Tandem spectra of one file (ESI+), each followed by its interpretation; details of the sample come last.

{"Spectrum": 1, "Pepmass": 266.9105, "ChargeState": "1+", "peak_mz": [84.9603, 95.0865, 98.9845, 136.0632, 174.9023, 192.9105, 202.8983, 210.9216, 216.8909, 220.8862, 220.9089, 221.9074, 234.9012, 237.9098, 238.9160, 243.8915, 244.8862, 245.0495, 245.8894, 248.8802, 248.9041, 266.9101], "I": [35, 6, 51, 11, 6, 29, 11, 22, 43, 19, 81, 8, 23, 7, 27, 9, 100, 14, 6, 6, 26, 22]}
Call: Reads as inorganic or metal-containing ion. Confidence 0.80. Observed at 7.9 min.

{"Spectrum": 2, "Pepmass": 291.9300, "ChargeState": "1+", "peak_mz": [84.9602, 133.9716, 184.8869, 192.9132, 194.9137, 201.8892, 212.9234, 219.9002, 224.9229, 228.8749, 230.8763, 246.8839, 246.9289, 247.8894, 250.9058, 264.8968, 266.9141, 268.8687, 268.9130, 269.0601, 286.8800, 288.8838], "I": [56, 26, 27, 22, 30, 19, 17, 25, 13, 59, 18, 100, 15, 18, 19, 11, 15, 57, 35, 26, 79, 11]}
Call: Reads as inorganic or metal-containing ion. Confidence 0.80. Observed at 7.9 min.

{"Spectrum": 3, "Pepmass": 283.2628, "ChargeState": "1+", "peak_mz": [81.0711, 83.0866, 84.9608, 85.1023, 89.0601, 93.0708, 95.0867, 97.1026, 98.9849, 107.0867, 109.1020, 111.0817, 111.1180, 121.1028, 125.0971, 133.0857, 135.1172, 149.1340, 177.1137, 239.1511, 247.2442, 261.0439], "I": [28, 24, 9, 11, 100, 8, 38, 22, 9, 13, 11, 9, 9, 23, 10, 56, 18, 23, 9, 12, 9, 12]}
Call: Likely formula C18H34O2 ([M+H]+, ion C18H35O2+). Confidence 0.84. Observed at 8.8 min.
Peak assignments: 81.0711 C6H9+; 83.0866 C6H11+; 85.1023 C6H13+ (C12H22O2 lost); 93.0708 C7H9+ (C11H26O2 lost); 95.0867 C7H11+ (C11H24O2 lost); 107.0867 C8H11+ (C10H24O2 lost); 109.1020 C8H13+ (C10H22O2 lost); 111.0817 C7H11O+ (C11H24O lost); 111.1180 C8H15+ (C10H20O2 lost); 125.0971 C8H13O+ (C10H22O lost); 135.1172 C10H15+ (C8H20O2 lost); 247.2442 C18H31+ (2 H2O lost)

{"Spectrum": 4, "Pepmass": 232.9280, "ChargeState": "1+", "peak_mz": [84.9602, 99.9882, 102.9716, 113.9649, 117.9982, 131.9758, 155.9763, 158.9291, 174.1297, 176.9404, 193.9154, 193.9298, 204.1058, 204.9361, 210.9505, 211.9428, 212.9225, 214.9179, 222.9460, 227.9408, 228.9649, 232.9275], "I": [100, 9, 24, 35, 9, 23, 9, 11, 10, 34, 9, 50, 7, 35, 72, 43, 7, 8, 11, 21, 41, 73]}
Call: Reads as inorganic or metal-containing ion. Confidence 0.80. Observed at 8.2 min.

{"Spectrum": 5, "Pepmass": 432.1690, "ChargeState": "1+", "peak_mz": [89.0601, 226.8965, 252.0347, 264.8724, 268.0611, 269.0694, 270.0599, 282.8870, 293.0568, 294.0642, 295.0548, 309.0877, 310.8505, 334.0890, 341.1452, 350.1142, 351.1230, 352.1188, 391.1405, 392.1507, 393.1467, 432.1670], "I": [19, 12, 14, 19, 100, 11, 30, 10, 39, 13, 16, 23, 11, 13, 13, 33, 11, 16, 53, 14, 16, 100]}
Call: By mass alone: 89.0601 C4H9O2+. Possible markers: 89.0601 (polyethylene glycol unit). Observed at 7.8 min.

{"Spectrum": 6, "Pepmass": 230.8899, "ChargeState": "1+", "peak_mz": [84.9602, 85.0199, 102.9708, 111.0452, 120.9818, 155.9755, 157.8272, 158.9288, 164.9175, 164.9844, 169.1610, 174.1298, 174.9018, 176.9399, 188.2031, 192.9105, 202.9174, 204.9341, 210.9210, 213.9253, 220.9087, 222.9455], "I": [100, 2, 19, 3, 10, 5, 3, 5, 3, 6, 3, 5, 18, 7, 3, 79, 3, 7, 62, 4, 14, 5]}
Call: Reads as inorganic or metal-containing ion. Confidence 0.80. Observed at 8.4 min.

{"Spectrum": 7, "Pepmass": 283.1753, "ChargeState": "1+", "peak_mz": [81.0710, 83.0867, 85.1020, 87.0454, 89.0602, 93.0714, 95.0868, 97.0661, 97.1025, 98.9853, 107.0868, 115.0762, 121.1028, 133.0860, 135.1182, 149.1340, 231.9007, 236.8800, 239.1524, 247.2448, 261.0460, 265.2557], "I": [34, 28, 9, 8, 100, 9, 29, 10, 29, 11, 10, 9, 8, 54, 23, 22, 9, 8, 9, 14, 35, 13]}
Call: By mass alone: 115.0762 C6H11O2+, 107.0868 C8H11+, 95.0868 C7H11+, 89.0602 C4H9O2+, 85.1020 C6H13+, 83.0867 C6H11+, 81.0710 C6H9+. Possible markers: 89.0602 (polyethylene glycol unit). Observed at 8.4 min.

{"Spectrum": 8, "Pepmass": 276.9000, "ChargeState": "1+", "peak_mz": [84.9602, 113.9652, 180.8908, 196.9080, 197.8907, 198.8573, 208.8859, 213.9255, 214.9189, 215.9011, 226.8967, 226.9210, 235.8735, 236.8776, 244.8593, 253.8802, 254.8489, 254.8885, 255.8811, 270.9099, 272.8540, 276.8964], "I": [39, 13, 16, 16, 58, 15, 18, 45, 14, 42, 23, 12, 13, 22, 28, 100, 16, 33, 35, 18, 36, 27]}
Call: Reads as inorganic or metal-containing ion. Confidence 0.80. Observed at 7.9 min.

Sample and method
Sample origin: Homo sapiens
Mass spectrometer: Q Exactive
Preparation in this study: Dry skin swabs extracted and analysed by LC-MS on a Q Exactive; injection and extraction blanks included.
Material: skin swab, left hip (dry swab)
Time: 4 days since placement
Clinical group: pre rupture
Dataset: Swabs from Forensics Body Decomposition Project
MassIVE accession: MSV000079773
